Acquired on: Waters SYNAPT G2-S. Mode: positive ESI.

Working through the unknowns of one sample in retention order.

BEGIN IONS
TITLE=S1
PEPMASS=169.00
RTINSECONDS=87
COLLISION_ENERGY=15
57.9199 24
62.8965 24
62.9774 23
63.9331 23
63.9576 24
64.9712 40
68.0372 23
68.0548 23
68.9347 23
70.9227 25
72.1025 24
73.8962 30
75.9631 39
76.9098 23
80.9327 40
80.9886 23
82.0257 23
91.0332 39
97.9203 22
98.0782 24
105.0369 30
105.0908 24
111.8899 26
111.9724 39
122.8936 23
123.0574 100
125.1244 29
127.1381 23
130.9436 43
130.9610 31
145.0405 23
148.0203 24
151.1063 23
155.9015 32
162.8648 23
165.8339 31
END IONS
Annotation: Not annotated.

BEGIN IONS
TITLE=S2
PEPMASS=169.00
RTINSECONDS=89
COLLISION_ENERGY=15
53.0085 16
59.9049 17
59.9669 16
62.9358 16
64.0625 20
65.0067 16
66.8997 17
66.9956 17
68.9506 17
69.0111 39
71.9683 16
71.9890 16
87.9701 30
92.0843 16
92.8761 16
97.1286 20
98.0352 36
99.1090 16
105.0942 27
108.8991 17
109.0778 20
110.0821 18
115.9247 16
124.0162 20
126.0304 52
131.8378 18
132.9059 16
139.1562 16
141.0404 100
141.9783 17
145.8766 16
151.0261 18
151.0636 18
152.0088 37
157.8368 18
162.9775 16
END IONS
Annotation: No annotation.

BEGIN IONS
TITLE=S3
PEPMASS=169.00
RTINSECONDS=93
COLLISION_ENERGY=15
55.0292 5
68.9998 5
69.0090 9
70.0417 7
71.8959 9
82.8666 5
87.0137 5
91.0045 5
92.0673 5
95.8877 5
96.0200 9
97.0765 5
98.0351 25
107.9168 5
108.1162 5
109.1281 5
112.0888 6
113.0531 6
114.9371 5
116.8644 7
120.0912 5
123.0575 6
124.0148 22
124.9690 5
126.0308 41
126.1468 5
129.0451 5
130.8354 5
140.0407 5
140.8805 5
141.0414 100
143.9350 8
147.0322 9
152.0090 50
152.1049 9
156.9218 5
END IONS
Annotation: Unassigned.

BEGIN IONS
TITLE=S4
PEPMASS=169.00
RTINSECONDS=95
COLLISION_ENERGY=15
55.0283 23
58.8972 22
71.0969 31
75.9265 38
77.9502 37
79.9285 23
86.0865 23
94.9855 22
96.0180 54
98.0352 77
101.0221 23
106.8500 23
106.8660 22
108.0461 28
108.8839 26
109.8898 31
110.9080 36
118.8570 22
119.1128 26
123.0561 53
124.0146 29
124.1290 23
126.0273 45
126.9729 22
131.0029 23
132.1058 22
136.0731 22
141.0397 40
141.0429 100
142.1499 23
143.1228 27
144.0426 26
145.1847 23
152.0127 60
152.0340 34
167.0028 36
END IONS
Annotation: No confident match or formula.

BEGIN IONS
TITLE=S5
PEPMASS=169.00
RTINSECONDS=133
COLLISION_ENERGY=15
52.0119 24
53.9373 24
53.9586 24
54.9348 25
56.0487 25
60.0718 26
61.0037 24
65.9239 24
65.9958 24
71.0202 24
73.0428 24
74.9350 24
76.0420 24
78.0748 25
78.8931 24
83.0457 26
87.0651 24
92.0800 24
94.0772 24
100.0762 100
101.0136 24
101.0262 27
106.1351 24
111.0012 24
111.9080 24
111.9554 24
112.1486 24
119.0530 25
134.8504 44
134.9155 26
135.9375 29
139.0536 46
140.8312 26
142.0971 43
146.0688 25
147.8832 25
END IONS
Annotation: Unassigned.

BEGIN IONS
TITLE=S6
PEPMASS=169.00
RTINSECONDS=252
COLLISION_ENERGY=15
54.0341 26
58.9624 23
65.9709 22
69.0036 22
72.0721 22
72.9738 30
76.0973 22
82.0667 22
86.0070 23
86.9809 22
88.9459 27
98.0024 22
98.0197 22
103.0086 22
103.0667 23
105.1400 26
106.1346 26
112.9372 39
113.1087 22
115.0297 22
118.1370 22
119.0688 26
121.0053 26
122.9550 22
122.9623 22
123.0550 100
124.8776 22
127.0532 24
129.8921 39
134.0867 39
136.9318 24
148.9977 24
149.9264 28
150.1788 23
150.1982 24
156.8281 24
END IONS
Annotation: Not annotated.

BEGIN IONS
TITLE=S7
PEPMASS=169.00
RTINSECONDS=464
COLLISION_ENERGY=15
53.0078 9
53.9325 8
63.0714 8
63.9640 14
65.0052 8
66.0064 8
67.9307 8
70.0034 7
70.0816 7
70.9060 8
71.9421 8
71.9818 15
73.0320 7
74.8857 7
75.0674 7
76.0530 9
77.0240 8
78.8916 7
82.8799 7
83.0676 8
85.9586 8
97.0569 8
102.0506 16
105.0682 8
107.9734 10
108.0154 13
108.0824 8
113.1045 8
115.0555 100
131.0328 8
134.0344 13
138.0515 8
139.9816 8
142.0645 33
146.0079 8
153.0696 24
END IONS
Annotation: Not annotated.

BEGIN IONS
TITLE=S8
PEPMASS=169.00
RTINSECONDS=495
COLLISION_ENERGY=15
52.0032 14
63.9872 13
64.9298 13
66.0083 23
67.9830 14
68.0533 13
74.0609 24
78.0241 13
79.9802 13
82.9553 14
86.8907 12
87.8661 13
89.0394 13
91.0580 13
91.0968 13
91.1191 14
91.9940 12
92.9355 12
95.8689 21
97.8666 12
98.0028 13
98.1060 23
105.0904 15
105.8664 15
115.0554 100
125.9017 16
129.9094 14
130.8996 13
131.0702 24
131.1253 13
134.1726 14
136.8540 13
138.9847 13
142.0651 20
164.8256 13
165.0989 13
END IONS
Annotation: Unassigned.

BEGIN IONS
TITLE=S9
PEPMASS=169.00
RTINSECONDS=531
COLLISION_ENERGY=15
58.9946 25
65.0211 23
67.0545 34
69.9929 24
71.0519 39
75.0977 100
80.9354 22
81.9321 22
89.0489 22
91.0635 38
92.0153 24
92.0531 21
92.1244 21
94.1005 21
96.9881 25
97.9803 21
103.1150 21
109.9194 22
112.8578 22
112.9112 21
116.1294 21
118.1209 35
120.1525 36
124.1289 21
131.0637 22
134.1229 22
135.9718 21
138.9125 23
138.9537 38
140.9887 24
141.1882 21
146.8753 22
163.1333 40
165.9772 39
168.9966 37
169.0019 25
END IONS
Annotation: Not annotated.
